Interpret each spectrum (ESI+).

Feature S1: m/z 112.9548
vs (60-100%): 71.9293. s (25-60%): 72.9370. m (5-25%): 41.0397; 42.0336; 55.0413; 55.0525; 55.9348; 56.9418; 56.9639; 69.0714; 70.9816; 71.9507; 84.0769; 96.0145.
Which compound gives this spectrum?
Reads as inorganic or metal-containing ion.

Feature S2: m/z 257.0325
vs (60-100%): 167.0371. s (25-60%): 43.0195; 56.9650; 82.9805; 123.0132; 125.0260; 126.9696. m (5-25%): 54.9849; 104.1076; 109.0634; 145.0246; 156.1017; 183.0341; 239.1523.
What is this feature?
No formula scored well. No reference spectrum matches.

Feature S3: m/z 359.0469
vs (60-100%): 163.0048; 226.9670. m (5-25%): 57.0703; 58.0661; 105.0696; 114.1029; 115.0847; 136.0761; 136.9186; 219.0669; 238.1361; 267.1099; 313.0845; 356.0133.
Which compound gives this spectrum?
Fragments with one fitting formula: 105.0696 C8H9+, 57.0703 C4H9+. No formula scored well. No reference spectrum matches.

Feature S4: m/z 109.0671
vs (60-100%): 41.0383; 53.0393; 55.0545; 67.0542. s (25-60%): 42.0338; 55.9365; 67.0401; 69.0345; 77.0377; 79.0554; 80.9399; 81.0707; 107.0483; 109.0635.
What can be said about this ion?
Precursor loses CH2O to 79.0554. No formula scored well. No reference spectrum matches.

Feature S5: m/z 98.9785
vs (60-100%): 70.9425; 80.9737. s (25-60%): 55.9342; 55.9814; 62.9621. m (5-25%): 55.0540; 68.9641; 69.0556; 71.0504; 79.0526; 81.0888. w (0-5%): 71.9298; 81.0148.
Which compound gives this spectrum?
Reads as inorganic or metal-containing ion.

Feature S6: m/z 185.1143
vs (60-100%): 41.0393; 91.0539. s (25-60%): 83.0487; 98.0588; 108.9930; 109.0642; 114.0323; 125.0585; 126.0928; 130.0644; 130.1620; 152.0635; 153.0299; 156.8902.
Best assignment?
Fragments with one fitting formula: 109.0642 C7H9O+. No formula scored well. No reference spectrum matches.

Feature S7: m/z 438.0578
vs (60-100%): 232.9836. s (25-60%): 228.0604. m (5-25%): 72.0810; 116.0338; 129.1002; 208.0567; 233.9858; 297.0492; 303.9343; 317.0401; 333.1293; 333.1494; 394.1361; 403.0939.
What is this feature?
Fragments with one fitting formula: 116.0338 C4H6NO3+, 72.0810 C4H10N+. No formula scored well. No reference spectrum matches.

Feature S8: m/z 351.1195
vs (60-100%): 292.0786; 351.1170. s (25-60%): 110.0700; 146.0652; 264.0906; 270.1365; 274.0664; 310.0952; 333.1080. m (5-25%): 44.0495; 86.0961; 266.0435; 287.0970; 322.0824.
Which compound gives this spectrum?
Precursor loses H2O to 333.1080. Fragments with one fitting formula: 86.0961 C5H12N+, 44.0495 C2H6N+. Commonly read as 86.0961 (leucine or isoleucine immonium), though other structures fit. No formula scored well. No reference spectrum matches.

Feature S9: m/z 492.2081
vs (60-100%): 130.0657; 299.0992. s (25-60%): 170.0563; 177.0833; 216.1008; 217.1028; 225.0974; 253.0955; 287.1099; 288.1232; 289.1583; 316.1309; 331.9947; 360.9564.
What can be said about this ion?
No formula scored well. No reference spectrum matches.

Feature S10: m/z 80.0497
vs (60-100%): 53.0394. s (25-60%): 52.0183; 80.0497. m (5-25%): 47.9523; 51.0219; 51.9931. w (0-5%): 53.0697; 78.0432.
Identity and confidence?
Likely Pyridine, c1ccncc1 (C5H5N, [M+H]+). This scan alone may not settle the call.
Peak assignments: 53.0394 = C4H5+; 52.0183 = C3H2N+; 51.0219 = C4H3+
Chance of each structure for C5H5N [M+H]+: Pyridine, c1ccncc1 0.71; not listed 0.29

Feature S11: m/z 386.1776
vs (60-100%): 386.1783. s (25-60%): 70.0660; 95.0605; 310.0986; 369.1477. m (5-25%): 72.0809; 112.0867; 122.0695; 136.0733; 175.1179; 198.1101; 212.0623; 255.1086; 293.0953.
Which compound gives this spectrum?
Fragments with one fitting formula: 112.0867 C5H10N3+, 95.0605 C5H7N2+, 72.0809 C4H10N+. No formula scored well. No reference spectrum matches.

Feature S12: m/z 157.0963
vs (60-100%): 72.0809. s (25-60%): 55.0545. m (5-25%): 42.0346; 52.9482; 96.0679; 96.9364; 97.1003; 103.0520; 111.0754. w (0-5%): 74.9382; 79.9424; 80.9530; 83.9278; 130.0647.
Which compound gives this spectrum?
Fragments with one fitting formula: 72.0809 C4H10N+, 55.0545 C4H7+. No formula scored well. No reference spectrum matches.

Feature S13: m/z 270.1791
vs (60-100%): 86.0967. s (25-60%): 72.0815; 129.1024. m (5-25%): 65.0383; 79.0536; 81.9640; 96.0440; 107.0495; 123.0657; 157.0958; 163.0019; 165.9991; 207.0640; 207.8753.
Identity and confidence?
Fragments with one fitting formula: 129.1024 C6H13N2O+, 96.0440 C5H6NO+, 86.0967 C5H12N+, 65.0383 C5H5+. Commonly read as 86.0967 (leucine or isoleucine immonium), though other structures fit. No formula scored well. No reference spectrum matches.

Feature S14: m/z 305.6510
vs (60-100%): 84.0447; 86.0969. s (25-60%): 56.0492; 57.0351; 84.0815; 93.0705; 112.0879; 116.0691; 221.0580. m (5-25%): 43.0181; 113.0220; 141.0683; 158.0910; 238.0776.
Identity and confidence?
Fragments with one fitting formula: 84.0447 C4H6NO+, 56.0492 C3H6N+, 43.0181 C2H3O+. Commonly read as 84.0447 (glutamate or glutamine fragment), though other structures fit. No formula scored well. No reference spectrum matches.

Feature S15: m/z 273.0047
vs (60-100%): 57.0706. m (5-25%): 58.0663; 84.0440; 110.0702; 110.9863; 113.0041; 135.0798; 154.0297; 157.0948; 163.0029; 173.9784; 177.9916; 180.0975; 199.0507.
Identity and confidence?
No formula scored well. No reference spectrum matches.

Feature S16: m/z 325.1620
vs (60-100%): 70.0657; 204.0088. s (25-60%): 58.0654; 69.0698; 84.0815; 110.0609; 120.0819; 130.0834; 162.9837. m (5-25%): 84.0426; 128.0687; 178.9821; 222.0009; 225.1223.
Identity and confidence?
Fragments with one fitting formula: 69.0698 C5H9+, 58.0654 C3H8N+. No formula scored well. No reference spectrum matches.

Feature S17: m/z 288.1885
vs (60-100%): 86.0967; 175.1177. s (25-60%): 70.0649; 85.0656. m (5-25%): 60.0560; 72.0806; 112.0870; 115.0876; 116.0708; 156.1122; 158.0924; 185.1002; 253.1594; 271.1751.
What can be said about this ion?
Fragments with one fitting formula: 86.0967 C5H12N+, 72.0806 C4H10N+, 70.0649 C4H8N+. Commonly read as 86.0967 (leucine or isoleucine immonium), 70.0649 (proline immonium), though other structures fit. No formula scored well. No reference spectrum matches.

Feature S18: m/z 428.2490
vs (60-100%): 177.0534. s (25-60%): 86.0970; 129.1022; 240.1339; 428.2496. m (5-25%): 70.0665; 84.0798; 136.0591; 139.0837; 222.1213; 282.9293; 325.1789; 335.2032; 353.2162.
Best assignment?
Precursor loses C2H5NO2 to 353.2162. Fragments with one fitting formula: 129.1022 C6H13N2O+. No formula scored well. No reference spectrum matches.

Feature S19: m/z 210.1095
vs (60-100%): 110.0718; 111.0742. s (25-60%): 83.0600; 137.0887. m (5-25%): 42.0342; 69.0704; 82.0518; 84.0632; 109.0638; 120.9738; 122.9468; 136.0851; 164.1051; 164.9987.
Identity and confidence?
Fragments with one fitting formula: 42.0342 C2H4N+. No formula scored well. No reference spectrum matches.

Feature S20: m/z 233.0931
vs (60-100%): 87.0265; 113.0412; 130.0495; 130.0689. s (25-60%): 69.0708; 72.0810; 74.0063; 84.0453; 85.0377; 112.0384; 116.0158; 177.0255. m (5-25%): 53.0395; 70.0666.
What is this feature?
Fragments with one fitting formula: 130.0495 C5H8NO3+. No formula scored well. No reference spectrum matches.

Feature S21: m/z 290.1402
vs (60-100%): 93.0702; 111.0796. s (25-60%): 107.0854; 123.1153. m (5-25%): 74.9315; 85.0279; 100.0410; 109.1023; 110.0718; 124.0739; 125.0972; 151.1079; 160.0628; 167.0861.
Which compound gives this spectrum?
Fragments with one fitting formula: 107.0854 C8H11+, 93.0702 C7H9+, 85.0279 C4H5O2+. No formula scored well. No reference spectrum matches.

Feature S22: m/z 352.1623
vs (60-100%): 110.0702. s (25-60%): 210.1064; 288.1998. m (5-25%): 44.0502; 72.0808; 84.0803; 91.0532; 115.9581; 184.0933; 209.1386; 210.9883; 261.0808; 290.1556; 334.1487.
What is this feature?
Fragments with one fitting formula: 84.0803 C5H10N+, 72.0808 C4H10N+. Commonly read as 84.0803 (lysine or pipecolate immonium), though other structures fit. No formula scored well. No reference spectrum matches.

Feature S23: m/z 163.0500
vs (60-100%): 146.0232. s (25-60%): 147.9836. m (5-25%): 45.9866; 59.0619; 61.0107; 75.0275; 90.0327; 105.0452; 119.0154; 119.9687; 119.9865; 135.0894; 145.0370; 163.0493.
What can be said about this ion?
[M+H]+ of C8H6N2O2; best candidate, uncertain: Benzoyleneurea, Oc1nc(O)c2ccccc2n1.
Peak assignments: 163.0493 = precursor; 105.0452 = C6H5N2+
Chance of each structure for C8H6N2O2 [M+H]+: Benzoyleneurea, Oc1nc(O)c2ccccc2n1 0.60; not listed 0.40

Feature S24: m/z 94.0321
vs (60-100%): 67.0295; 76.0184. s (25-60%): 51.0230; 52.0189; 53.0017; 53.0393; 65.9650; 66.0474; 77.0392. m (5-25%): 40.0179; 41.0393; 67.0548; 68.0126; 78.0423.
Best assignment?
No formula scored well. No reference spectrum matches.

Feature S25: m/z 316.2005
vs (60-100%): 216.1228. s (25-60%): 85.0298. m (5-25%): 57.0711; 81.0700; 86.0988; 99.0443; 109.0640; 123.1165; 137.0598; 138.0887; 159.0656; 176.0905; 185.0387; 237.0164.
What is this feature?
Fragments with one fitting formula: 137.0598 C8H9O2+, 123.1165 C9H15+, 99.0443 C5H7O2+, 81.0700 C6H9+. No formula scored well. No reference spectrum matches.

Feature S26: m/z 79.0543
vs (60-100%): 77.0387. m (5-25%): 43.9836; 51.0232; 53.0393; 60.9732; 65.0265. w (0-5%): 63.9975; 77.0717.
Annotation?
Tentative composition C6H7+. This spectrum alone may not be enough to confirm it.

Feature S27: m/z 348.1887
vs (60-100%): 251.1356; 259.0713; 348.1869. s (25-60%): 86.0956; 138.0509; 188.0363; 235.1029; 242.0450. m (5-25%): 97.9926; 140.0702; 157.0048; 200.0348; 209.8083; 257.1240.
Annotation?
Precursor loses C3H9NO2 to 257.1240. Fragments with one fitting formula: 140.0702 C7H10NO2+. No formula scored well. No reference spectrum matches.

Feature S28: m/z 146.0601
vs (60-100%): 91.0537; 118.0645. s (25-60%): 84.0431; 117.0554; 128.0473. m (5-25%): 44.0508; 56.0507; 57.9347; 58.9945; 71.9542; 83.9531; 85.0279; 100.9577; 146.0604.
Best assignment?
Ion formula C9H8NO+; adduct and structure open.

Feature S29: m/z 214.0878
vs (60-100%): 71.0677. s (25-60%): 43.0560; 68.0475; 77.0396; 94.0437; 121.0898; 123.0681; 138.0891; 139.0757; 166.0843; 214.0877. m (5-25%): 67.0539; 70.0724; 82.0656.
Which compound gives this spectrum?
Precursor loses CH4S to 166.0843. Fragments with one fitting formula: 67.0539 C5H7+. No formula scored well. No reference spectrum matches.

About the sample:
Organism or sample type: Homo sapiens
MS platform: 6545 Q-TOF LC/MS
Title: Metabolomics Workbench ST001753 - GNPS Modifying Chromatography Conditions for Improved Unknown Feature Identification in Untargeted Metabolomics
